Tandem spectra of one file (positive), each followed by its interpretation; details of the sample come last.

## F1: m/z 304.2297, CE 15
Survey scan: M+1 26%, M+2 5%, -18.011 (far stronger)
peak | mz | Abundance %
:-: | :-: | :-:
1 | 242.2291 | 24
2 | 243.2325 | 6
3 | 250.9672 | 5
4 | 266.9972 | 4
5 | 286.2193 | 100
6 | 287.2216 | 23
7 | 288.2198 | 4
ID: Precursor loses H2O to 286.2193. Formula candidates: C16H34NO2S+ (45% of fragment height). Elutes at 835 s.

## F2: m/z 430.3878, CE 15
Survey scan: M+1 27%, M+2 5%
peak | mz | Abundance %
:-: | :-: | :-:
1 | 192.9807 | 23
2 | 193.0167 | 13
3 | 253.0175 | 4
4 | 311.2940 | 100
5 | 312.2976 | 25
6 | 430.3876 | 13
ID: Formula candidates: C25H52NO4+ (35% of fragment height). Elutes at 838 s.

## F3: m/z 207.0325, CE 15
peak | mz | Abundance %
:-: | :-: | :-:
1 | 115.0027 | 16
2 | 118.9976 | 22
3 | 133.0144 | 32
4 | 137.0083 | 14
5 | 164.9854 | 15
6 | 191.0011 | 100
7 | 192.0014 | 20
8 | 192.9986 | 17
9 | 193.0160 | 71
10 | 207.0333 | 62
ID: Precursor loses C3H6 to 164.9854. Elutes at 840 s.

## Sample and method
Acquired on: Waters SYNAPT G2-S
